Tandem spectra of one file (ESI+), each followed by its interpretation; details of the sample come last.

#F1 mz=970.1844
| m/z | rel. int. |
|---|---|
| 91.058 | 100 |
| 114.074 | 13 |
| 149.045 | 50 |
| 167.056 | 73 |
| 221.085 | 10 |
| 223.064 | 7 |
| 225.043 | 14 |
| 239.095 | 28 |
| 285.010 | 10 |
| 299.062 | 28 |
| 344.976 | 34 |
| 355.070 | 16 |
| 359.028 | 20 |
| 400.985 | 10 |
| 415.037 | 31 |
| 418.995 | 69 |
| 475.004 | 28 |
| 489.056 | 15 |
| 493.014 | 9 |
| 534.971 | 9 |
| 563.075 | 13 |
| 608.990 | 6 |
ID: Likely siloxane background ion. Estimated probability 0.95. RT = 686 s

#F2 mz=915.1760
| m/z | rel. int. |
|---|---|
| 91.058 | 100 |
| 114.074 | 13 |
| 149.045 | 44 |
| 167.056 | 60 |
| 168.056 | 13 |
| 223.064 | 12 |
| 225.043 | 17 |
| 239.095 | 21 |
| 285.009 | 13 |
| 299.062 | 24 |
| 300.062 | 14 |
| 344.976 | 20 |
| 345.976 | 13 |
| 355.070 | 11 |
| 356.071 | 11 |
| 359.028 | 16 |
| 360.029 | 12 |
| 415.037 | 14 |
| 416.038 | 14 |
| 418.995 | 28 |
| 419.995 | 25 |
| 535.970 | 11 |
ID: Small ions: 168.056 C10H6N3+, 149.045 C5H9O5+. RT = 686 s

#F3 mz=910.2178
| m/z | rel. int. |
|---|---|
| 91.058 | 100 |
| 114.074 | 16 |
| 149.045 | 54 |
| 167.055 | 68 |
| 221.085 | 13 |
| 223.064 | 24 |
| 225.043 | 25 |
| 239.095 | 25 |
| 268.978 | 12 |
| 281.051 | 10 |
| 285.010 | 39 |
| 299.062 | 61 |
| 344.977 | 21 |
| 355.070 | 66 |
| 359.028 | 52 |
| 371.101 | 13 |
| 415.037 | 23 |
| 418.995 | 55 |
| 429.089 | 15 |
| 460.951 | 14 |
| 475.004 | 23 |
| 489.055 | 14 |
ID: Likely siloxane background ion. Estimated probability 0.95. RT = 687 s

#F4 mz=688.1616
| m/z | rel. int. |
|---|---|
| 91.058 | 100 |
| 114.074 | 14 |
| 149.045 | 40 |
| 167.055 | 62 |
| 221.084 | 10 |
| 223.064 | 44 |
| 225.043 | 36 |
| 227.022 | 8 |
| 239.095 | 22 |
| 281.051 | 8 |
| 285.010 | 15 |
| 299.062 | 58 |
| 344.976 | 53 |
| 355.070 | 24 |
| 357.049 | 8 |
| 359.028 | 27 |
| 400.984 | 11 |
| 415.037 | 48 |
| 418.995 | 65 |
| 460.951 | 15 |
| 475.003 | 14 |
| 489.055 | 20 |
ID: Likely siloxane background ion. Estimated probability 0.95. RT = 687 s

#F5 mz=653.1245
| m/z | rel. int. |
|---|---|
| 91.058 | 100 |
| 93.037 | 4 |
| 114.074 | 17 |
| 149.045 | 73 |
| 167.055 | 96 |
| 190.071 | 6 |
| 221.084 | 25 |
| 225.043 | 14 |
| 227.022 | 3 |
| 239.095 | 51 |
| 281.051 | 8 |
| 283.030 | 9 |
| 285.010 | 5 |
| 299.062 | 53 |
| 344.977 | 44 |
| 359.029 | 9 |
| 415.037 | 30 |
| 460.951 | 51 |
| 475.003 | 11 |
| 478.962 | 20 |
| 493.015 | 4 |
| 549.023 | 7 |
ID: Likely siloxane background ion. Estimated probability 0.95. RT = 688 s

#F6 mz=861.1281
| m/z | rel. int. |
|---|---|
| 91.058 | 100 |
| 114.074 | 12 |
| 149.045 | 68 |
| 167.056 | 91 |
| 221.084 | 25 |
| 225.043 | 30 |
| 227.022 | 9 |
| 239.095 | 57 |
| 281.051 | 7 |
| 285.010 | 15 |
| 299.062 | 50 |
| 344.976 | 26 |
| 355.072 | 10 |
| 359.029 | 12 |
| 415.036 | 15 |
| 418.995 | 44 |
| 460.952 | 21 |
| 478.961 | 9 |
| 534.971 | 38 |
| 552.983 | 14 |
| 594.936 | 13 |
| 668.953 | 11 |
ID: Likely siloxane background ion. Estimated probability 0.95. RT = 688 s

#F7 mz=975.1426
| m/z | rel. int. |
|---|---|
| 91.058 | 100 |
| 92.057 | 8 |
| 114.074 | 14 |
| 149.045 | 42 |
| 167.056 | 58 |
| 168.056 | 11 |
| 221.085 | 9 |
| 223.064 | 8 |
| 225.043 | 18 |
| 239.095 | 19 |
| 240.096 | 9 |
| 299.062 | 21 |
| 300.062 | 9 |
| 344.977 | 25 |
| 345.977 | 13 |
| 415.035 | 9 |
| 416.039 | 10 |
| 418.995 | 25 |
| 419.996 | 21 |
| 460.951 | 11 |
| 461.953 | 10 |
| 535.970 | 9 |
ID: Small ions: 168.056 C10H6N3+, 149.045 C5H9O5+. RT = 689 s

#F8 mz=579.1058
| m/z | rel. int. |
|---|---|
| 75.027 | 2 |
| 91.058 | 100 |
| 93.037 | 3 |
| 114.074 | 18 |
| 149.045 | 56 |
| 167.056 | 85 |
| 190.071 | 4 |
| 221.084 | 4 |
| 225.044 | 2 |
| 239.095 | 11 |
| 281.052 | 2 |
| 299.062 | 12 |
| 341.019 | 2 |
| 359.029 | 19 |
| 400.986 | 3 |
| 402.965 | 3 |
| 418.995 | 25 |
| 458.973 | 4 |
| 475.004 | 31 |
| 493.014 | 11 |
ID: Likely siloxane background ion. Estimated probability 0.95. RT = 689 s

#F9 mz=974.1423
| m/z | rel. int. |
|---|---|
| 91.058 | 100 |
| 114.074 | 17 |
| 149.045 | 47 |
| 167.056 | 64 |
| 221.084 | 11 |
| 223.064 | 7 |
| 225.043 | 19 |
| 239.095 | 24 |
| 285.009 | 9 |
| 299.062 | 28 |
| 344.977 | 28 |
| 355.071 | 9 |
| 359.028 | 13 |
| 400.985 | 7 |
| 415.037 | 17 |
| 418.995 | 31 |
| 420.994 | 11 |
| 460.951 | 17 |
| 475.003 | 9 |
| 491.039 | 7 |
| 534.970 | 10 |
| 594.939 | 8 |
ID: Likely siloxane background ion. Estimated probability 0.95. RT = 689 s

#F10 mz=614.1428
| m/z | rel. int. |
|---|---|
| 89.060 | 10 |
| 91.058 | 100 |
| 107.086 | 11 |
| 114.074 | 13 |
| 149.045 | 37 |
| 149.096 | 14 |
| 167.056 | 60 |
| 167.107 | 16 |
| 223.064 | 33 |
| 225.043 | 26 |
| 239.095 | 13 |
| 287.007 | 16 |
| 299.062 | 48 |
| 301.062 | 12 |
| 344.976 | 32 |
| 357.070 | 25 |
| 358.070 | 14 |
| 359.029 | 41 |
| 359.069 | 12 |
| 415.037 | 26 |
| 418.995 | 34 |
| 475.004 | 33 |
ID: Likely siloxane background ion. A better scan would help confirm this. Estimated probability 0.93. RT = 689 s

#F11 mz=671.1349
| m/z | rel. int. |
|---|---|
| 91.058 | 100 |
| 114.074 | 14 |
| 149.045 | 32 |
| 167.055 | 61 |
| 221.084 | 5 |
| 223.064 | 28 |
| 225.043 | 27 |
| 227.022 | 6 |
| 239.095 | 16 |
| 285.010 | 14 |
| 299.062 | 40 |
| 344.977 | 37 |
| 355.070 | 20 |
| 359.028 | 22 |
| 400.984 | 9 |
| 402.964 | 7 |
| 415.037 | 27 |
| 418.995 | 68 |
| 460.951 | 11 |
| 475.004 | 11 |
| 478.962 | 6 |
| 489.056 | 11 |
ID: Likely siloxane background ion. Estimated probability 0.95. RT = 690 s

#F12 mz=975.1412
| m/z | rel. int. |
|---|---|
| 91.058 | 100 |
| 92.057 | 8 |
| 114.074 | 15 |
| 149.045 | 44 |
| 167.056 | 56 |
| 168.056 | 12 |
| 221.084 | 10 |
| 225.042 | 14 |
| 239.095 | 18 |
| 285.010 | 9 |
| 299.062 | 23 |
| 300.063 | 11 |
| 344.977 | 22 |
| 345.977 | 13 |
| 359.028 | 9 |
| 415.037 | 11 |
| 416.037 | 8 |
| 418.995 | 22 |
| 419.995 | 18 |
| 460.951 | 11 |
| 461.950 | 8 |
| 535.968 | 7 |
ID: Small ions: 168.056 C10H6N3+, 149.045 C5H9O5+. RT = 690 s

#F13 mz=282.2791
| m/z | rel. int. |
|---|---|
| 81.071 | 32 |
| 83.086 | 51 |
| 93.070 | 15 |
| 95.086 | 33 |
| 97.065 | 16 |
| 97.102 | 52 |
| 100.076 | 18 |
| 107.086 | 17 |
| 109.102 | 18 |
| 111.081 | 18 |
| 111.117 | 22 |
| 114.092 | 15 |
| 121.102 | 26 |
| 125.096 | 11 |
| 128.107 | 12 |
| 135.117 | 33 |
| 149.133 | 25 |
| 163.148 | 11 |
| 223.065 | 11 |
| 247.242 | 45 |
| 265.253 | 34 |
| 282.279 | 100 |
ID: A weak lead: FA 18:1 amide, C18H35NO, [M+H]+. Estimated probability 0.52. RT = 690 s.
Peak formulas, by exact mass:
  81.071 = C6H9+
  83.086 = C6H11+
  93.070 = C7H9+
  95.086 = C7H11+
  97.065 = C6H9O+
  97.102 = C7H13+
  100.076 = C5H10NO+
  107.086 = C8H11+
  109.102 = C8H13+
  111.081 = C7H11O+
  111.117 = C8H15+
  114.092 = C6H12NO+
  121.102 = C9H13+
  125.096 = C8H13O+
  128.107 = C7H14NO+
  135.117 = C10H15+
  149.133 = C11H17+
  247.242 = C18H31+
  265.253 = C18H33O+
  282.279 = precursor

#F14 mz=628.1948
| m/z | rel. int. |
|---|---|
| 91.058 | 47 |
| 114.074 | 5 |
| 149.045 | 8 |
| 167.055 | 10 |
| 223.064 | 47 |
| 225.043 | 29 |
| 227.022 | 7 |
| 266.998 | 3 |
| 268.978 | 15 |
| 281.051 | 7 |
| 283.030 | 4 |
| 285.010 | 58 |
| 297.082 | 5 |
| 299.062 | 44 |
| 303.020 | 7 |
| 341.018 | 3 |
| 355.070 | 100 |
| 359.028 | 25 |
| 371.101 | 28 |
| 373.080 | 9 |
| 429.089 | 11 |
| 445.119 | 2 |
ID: Likely siloxane background ion. Estimated probability 0.95. RT = 690 s

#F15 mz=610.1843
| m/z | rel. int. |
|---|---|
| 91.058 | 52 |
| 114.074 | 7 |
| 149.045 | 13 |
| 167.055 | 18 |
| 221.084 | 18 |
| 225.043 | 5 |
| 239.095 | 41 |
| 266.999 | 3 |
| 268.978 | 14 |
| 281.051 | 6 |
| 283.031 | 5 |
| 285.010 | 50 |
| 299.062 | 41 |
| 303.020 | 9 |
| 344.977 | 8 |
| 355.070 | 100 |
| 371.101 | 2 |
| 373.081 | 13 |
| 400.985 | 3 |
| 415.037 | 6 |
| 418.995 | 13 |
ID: Likely siloxane background ion. Estimated probability 0.95. RT = 691 s

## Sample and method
Source given for the study: environmental samples
MS platform: Q Exactive
Preparation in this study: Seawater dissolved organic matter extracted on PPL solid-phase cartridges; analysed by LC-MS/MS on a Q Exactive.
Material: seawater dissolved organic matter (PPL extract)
Setting: coastal survey (SMART)
Extract: PPL solid phase extraction
Data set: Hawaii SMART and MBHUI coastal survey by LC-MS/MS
Tags: DOM, Hawaii, Non-targeted LC-MS/MS
MassIVE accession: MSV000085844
